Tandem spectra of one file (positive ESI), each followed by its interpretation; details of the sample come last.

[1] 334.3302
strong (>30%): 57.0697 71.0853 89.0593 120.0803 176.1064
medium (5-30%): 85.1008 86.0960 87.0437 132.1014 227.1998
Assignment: By mass alone: 120.0803 C8H10N+, 89.0593 C4H9O2+, 85.1008 C6H13+, 71.0853 C5H11+, 57.0697 C4H9+. Possible markers: 120.0803 (phenylalanine immonium), 89.0593 (polyethylene glycol unit). It comes off at 18.4 min.

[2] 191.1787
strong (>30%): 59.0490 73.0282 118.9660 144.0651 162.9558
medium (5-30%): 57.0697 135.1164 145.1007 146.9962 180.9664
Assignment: Best ion formula, uncertain: C14H23+. The call may need more than this one scan. Much of the strong signal is not assigned to this ion. It comes off at 18.4 min.

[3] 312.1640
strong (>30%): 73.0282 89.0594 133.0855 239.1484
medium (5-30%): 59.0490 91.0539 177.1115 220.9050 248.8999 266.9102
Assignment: Likely formula C12H22O8 ([M+NH4]+, ion C12H26NO8+). It comes off at 18.5 min.
Chance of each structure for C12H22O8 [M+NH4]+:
  O=COCCOCCOCCOCCOCCOC=O (in silico), p=14%
  O=C(O)CCOCCOCCOCCOCCC(=O)O, p=7%
  none of these, p=79%

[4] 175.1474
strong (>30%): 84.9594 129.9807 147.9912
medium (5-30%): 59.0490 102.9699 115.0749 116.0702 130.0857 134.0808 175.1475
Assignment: Best ion formula, uncertain: C13H19+. The call may need more than this one scan. Much of the strong signal is not assigned to this ion. It comes off at 18.4 min.

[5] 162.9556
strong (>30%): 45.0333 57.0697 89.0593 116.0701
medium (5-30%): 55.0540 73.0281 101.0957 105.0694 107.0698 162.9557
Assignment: No annotation. It comes off at 18.4 min.

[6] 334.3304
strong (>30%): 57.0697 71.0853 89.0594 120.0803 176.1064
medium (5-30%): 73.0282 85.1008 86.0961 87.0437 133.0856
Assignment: By mass alone: 120.0803 C8H10N+, 89.0594 C4H9O2+, 85.1008 C6H13+, 71.0853 C5H11+, 57.0697 C4H9+. Possible markers: 120.0803 (phenylalanine immonium), 89.0594 (polyethylene glycol unit). It comes off at 18.4 min.

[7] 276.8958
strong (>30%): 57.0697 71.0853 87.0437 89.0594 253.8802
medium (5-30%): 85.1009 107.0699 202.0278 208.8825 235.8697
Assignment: By mass alone: 71.0853 C5H11+, 57.0697 C4H9+. It comes off at 18.4 min.

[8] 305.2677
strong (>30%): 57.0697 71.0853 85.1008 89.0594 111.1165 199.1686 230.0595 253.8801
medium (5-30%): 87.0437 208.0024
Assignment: Likely formula C17H36O4 ([M+H]+, ion C17H37O4+). Class: Organooxygen compounds. It comes off at 18.4 min.
Chance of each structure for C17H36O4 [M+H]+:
  2-[2-(2-undecoxyethoxy)ethoxy]ethanol, CCCCCCCCCCCOCCOCCOCCO, p=16%
  none of these, p=84%

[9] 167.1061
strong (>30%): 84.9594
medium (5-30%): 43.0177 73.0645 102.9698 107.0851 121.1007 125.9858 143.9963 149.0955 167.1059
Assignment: Main product ions: 107.0851 C8H11+, 73.0645 C4H9O+. Likely formula C10H14O2 ([M+H]+, ion C10H15O2+). Much of the strong signal is not assigned to this ion. It comes off at 18.4 min.

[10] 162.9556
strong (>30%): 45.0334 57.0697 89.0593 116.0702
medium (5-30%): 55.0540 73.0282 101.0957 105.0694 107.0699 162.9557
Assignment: No annotation. It comes off at 18.4 min.

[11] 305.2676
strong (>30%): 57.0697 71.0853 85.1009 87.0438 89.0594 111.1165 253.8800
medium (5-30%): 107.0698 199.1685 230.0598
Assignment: Fragment formulas: 71.0853 C5H11+, 57.0697 C4H9+. Likely formula C17H36O4 ([M+H]+, ion C17H37O4+). Class: Organooxygen compounds. It comes off at 18.3 min.
Chance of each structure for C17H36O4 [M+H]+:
  2-[2-(2-undecoxyethoxy)ethoxy]ethanol, CCCCCCCCCCCOCCOCCOCCO, p=16%
  none of these, p=84%

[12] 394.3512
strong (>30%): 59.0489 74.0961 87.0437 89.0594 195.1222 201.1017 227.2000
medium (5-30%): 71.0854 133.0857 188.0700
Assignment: Best ion formula, uncertain: C21H48NO5+. It comes off at 18.4 min.

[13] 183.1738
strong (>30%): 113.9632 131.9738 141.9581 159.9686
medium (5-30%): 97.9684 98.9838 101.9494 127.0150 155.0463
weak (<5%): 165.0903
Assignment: Best ion formula, uncertain: C12H23O+. The call may need more than this one scan. Much of the strong signal is not assigned to this ion. It comes off at 18.4 min.

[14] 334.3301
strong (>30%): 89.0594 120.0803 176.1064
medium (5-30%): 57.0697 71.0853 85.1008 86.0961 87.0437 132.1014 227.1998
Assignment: Best ion formula, uncertain: C19H44NO3+. This scan alone may not settle the call. It comes off at 18.4 min.

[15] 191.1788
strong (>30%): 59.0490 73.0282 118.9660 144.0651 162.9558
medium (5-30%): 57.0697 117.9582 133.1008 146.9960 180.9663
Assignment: Best ion formula, uncertain: C14H23+. The call may need more than this one scan. Much of the strong signal is not assigned to this ion. It comes off at 18.4 min.

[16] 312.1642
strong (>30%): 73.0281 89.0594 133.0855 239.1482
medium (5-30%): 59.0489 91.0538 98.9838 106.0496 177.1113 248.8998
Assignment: Likely formula C12H22O8 ([M+NH4]+, ion C12H26NO8+). It comes off at 18.4 min.
Chance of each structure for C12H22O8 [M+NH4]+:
  O=COCCOCCOCCOCCOCCOC=O (in silico), p=14%
  O=C(O)CCOCCOCCOCCOCCC(=O)O, p=7%
  none of these, p=79%

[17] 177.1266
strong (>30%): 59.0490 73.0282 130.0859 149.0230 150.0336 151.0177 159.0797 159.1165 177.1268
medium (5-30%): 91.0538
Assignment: Likely formula C12H16O ([M+H]+, ion C12H17O+). It comes off at 18.3 min.

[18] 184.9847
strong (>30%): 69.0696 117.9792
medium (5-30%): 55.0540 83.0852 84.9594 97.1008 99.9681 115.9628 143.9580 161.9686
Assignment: No confident match or formula. It comes off at 18.4 min.

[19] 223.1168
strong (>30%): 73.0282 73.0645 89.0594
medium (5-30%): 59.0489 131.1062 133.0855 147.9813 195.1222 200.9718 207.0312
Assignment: [M+H]+ of C9H18O6; best candidate, uncertain: 2-[2-[2-(2-hydroxyethoxy)ethoxy]ethoxy]ethyl formate, O=COCCOCCOCCOCCO. It comes off at 18.5 min.
Chance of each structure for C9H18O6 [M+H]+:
  2-[2-[2-(2-hydroxyethoxy)ethoxy]ethoxy]ethyl formate, O=COCCOCCOCCOCCO, p=50%
  none of these, p=50%

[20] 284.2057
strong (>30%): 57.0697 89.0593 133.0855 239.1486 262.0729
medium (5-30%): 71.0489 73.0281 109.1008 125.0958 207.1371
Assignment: Best ion formula, uncertain: C12H30NO6+. The call may need more than this one scan. It comes off at 18.3 min.
Chance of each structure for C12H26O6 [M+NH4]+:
  3,6,9,12,15-Pentaoxaheptadecan-1-ol, CCOCCOCCOCCOCCOCCO, p=34%
  none of these, p=66%

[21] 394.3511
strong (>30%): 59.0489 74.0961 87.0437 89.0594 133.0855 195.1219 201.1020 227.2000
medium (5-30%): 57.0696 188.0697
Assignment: Assigned ions: 195.1219 C8H19O5+, 87.0437 C4H7O2+, 59.0489 C3H7O+, 57.0696 C4H9+. Best ion formula, uncertain: C21H48NO5+. It comes off at 18.4 min.

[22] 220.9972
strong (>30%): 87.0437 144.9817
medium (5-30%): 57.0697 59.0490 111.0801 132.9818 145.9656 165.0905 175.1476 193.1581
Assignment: Neutral losses: C2H5NO2 to 145.9656. It comes off at 18.3 min.

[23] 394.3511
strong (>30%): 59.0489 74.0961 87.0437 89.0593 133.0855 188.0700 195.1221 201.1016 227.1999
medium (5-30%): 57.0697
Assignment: Fragments: 195.1221 C8H19O5+, 87.0437 C4H7O2+, 59.0489 C3H7O+, 57.0697 C4H9+. Best ion formula, uncertain: C21H48NO5+. It comes off at 18.4 min.

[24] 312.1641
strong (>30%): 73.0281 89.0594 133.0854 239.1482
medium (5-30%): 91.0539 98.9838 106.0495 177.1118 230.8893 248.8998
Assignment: Main product ions: 239.1482 C10H23O6+, 133.0854 C6H13O3+, 89.0594 C4H9O2+, 73.0281 C3H5O2+. Likely formula C12H22O8 ([M+NH4]+, ion C12H26NO8+). It comes off at 18.4 min.
Chance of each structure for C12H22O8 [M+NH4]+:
  O=COCCOCCOCCOCCOCCOC=O (in silico), p=14%
  O=C(O)CCOCCOCCOCCOCCC(=O)O, p=7%
  none of these, p=79%

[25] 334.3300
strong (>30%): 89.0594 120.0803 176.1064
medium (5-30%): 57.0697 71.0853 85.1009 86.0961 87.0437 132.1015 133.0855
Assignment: Best ion formula, uncertain: C19H44NO3+. This scan alone may not settle the call. It comes off at 18.4 min.

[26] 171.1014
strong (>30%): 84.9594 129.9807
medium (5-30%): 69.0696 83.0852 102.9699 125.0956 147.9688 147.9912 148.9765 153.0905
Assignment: By mass alone: 153.0905 C9H13O2+, 125.0956 C8H13O+, 83.0852 C6H11+, 69.0696 C5H9+. It comes off at 18.4 min.

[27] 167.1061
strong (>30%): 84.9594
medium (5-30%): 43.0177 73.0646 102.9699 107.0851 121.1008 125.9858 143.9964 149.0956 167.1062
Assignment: Likely formula C10H14O2 ([M+H]+, ion C10H15O2+). Much of the strong signal is not assigned to this ion. It comes off at 18.3 min.

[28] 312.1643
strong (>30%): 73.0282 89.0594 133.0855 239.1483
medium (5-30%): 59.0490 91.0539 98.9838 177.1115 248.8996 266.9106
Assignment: Likely formula C12H22O8 ([M+NH4]+, ion C12H26NO8+). It comes off at 18.4 min.
Chance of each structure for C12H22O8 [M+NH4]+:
  O=COCCOCCOCCOCCOCCOC=O (in silico), p=14%
  O=C(O)CCOCCOCCOCCOCCC(=O)O, p=7%
  none of these, p=79%

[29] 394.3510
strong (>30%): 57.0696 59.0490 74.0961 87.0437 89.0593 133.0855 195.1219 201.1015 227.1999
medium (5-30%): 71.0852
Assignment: Best ion formula, uncertain: C21H48NO5+. It comes off at 18.4 min.

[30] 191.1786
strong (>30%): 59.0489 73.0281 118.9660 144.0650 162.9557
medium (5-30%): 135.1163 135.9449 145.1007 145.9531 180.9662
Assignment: Best ion formula, uncertain: C14H23+. The call may need more than this one scan. Much of the strong signal is not assigned to this ion. It comes off at 18.4 min.

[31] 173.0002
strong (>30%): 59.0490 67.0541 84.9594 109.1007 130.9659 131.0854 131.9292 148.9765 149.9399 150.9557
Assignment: No annotation. It comes off at 18.4 min.

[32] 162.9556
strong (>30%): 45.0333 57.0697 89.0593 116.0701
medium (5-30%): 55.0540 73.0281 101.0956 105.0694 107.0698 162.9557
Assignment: No annotation. It comes off at 18.4 min.

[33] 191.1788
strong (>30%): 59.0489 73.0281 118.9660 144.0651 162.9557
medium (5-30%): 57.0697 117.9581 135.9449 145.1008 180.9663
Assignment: Best ion formula, uncertain: C14H23+. The call may need more than this one scan. Much of the strong signal is not assigned to this ion. It comes off at 18.4 min.

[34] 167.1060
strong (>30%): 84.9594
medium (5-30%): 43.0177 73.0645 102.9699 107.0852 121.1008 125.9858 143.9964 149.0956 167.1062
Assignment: Likely formula C10H14O2 ([M+H]+, ion C10H15O2+). Much of the strong signal is not assigned to this ion. It comes off at 18.4 min.

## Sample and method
Organism: Archangium primigenium
MS platform: Orbitrap Fusion
Sample metadata: method: Orbitrap Fusion
Data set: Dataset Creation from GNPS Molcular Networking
